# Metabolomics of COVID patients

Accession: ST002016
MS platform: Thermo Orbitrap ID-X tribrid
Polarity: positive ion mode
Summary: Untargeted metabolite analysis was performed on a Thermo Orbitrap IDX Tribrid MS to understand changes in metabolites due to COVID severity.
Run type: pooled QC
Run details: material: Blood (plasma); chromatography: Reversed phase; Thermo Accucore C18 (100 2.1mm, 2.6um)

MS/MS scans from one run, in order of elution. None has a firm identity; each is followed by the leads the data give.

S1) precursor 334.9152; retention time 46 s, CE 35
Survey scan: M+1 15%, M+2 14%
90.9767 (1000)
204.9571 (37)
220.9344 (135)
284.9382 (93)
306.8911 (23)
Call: Reads as inorganic or metal-containing ion.

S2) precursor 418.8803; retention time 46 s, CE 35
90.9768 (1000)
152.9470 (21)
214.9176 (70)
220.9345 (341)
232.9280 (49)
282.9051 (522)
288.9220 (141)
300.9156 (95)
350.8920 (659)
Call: Reads as inorganic or metal-containing ion.

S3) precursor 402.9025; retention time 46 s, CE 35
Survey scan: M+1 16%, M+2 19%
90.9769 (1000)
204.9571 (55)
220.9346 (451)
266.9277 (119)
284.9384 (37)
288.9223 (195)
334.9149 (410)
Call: Reads as inorganic or metal-containing ion.

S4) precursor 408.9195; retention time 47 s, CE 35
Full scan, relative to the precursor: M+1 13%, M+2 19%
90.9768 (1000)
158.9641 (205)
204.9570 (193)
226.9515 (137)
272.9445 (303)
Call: Reads as inorganic or metal-containing ion.

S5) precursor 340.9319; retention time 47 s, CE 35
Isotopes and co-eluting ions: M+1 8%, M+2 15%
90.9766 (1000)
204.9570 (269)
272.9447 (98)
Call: Reads as inorganic or metal-containing ion.

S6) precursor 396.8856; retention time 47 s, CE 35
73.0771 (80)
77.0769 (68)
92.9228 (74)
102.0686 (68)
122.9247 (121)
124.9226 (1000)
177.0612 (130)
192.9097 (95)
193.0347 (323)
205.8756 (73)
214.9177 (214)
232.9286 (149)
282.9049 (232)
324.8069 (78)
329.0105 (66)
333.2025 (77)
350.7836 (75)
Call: Reads as inorganic or metal-containing ion.

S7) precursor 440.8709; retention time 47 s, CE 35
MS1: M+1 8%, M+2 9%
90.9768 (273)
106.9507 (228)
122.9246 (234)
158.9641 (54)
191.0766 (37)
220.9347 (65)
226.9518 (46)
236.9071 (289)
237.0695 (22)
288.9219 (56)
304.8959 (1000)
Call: Reads as inorganic or metal-containing ion.

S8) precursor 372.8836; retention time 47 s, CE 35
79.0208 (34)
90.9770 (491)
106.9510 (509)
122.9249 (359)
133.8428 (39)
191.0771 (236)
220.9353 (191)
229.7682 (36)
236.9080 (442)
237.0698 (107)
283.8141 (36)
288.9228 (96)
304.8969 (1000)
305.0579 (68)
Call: Reads as inorganic or metal-containing ion.

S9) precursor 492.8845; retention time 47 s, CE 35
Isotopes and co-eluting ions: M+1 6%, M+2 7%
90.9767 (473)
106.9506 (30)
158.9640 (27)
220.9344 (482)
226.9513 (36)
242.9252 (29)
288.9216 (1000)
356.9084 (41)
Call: Reads as inorganic or metal-containing ion.

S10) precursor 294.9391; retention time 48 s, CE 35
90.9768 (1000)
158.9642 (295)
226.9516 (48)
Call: Reads as inorganic or metal-containing ion.

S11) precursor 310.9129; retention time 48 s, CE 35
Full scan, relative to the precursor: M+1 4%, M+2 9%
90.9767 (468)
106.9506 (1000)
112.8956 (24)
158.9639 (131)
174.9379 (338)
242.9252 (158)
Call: Reads as inorganic or metal-containing ion.

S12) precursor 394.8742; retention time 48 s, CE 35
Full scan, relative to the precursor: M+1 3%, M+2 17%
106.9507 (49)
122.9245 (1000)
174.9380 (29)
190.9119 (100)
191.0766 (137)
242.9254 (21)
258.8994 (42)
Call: Reads as inorganic or metal-containing ion.

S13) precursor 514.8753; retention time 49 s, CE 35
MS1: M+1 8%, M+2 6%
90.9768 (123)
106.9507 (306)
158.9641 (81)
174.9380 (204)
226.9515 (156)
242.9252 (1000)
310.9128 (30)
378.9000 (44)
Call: Reads as inorganic or metal-containing ion.

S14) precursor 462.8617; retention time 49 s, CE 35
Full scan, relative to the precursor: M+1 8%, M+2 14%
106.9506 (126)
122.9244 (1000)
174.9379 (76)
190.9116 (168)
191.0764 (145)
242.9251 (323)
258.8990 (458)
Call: Reads as inorganic or metal-containing ion.

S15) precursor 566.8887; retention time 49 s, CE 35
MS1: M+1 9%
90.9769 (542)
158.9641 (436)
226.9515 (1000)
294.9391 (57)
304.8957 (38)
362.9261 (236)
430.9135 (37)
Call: Reads as inorganic or metal-containing ion.

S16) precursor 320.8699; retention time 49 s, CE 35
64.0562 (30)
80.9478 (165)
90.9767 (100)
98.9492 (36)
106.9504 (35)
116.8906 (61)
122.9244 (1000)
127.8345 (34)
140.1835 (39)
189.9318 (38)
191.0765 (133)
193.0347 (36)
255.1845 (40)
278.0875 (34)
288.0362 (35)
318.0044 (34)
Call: Reads as inorganic or metal-containing ion.

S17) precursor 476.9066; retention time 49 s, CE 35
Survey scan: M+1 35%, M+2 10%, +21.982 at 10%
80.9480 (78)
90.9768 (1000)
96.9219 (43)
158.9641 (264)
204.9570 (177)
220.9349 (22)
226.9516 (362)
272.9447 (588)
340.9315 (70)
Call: Reads as inorganic or metal-containing ion.

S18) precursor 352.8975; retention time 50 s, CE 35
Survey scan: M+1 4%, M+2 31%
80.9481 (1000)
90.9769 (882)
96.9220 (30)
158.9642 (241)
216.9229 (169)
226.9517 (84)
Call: Reads as inorganic or metal-containing ion.

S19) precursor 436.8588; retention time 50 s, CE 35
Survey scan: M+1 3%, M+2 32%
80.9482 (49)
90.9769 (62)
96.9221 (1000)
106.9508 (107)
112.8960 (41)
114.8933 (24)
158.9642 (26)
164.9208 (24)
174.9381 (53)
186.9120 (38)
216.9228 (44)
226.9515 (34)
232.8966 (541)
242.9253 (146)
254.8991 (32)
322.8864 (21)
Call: Reads as inorganic or metal-containing ion.

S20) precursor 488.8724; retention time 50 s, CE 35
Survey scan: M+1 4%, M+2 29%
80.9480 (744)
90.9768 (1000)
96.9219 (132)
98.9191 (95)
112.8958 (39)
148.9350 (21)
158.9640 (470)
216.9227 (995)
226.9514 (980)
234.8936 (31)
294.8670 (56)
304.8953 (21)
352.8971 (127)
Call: Reads as inorganic or metal-containing ion.

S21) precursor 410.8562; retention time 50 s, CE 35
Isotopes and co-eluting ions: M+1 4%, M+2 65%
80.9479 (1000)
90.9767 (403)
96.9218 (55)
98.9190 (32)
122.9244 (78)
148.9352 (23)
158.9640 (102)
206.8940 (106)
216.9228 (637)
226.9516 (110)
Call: Reads as inorganic or metal-containing ion.

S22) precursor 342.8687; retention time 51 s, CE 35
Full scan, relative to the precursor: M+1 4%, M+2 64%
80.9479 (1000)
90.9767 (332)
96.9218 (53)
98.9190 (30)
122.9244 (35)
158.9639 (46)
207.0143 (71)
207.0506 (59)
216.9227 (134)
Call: Reads as inorganic or metal-containing ion.
